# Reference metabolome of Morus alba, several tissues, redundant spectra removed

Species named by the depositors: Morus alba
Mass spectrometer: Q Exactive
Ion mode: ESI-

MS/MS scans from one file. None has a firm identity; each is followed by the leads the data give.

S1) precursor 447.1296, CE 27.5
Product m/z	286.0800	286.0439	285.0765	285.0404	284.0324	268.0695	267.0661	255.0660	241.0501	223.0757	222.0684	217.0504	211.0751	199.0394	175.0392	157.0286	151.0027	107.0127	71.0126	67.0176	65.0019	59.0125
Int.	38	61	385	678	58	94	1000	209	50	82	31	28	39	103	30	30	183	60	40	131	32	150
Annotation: C22H23O10-; most likely C22H24O10 as [M-H]-. No structure assigned. Estimated probability 0.78.
Assigned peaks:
  m/z 199.0394 C12H7O3-
  m/z 241.0501 C14H9O4-
  m/z 255.0660 C15H11O4-
  m/z 267.0661 C16H11O4-
  m/z 285.0404 C15H9O6-
  m/z 285.0765 C16H13O5-

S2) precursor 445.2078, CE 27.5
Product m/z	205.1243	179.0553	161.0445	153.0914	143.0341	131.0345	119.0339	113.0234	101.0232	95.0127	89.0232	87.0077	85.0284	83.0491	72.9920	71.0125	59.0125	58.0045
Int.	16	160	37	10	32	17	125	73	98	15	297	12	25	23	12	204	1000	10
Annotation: Ion formula probably C21H33O10-. This spectrum alone may not be enough to confirm it.

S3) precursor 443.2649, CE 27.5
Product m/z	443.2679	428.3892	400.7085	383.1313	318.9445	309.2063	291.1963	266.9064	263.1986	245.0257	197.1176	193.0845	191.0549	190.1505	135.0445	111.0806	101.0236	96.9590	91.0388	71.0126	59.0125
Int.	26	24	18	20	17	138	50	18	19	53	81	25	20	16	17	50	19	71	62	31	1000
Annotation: Ion formula probably C23H39O8-. This spectrum alone may not be enough to confirm it.

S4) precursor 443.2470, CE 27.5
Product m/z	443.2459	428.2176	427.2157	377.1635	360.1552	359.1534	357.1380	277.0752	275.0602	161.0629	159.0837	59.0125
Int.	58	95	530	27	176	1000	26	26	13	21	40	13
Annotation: Candidate ion formulas, none certain: C23H39O6S- (score 0.48, explains 62%); C26H36ClN2O2- (score 0.15, explains 62%).

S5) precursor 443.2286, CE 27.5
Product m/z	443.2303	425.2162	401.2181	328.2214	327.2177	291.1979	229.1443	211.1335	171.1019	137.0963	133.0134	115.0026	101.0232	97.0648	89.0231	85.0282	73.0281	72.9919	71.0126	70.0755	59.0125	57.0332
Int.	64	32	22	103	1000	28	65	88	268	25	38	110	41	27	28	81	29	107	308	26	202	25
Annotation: Candidate ion formulas, none certain: C23H31N4O5- (score 0.09, explains 84%).

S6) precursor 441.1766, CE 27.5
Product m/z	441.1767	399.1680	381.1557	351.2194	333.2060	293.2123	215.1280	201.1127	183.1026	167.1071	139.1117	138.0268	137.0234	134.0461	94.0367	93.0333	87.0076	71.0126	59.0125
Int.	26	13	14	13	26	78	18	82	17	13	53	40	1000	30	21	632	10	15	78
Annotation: Ion formula probably C21H29O10-.

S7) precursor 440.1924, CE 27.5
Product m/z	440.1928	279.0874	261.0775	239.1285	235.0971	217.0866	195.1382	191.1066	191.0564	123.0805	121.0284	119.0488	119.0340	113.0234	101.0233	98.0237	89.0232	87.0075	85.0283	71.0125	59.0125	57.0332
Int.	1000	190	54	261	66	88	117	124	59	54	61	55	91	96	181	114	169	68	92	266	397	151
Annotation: Not annotated.

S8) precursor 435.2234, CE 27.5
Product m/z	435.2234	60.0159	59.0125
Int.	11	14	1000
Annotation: Ion formula probably C20H35O10-.

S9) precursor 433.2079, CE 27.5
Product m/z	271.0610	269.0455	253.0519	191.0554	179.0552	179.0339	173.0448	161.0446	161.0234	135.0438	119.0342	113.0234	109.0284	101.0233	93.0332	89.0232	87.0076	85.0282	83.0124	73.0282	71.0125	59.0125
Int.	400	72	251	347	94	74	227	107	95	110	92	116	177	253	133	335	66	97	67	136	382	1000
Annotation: The ion is C20H33O10-.

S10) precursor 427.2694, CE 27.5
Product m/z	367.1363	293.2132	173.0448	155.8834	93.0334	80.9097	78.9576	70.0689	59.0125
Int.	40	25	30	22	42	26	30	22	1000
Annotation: Ion formula probably C23H39O7-.

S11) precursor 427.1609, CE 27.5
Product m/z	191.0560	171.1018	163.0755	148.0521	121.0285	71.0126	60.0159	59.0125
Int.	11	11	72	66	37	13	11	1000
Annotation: Ion formula probably C20H27O10-. This spectrum alone may not be enough to confirm it.

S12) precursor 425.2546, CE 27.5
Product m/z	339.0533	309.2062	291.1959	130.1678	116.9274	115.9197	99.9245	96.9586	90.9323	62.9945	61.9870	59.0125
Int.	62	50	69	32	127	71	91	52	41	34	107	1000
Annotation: Ion formula probably C23H37O7-.

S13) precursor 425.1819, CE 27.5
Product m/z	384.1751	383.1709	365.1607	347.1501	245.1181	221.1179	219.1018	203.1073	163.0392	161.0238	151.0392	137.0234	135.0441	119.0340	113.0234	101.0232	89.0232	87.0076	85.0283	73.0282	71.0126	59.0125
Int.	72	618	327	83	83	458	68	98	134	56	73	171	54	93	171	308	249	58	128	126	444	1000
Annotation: The ion is C21H29O9-.

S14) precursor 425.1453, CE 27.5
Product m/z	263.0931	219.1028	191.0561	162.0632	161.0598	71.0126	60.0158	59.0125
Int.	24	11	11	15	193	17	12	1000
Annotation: Ion formula probably C20H25O10-.

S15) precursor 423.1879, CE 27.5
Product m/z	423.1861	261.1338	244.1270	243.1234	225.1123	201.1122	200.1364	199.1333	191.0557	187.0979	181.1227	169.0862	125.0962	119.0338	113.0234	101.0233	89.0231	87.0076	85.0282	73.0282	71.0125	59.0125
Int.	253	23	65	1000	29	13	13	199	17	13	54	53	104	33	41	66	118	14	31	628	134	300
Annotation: Candidate ion formulas, none certain: C19H27N4O7- (score 0.20, explains 94%).

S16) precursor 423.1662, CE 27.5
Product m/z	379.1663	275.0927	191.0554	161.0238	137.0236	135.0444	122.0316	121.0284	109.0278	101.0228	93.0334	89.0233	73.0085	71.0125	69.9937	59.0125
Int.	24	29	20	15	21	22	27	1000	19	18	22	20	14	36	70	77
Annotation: C21H27O9-; most likely C21H28O9 as [M-H]-. No structure assigned.

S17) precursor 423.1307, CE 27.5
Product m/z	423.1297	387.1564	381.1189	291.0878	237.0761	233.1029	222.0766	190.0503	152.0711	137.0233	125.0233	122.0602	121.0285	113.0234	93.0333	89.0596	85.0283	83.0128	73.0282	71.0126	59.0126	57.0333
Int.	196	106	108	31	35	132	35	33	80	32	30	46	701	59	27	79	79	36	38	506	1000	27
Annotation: Candidate ion formulas, none certain: C21H19N4O6- (score 0.37, explains 90%).

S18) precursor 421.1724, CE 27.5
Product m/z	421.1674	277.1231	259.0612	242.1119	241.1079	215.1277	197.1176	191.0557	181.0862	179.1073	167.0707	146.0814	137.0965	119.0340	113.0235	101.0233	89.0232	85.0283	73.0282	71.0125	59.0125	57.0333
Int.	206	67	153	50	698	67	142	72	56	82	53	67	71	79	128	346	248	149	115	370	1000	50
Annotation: Ion formula probably C18H29O11-. This spectrum alone may not be enough to confirm it.

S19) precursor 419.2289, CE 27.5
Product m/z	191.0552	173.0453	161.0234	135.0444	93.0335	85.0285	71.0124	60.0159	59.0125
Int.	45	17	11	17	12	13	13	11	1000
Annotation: Ion formula probably C20H35O9-.

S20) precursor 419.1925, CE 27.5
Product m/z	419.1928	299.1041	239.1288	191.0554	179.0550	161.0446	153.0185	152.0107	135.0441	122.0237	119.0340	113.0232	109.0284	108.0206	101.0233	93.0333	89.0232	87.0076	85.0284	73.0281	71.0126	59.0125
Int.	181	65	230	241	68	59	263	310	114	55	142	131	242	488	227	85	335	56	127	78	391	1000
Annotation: Ion formula probably C19H31O10-.

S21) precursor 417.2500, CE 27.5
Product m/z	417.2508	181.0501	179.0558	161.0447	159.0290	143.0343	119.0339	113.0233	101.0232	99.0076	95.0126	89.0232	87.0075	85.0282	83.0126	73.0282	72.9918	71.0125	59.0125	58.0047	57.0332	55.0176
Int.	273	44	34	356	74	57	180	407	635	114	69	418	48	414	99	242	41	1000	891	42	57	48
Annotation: Candidate ion formulas, none certain: C22H33N4O4- (score 0.13, explains 98%).

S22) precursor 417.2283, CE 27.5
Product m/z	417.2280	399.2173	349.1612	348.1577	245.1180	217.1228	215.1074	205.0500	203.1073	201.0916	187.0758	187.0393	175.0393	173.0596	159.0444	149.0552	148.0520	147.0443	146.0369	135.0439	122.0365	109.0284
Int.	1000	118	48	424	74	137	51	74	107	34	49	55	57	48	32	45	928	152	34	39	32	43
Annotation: The ion is C24H33O6-.
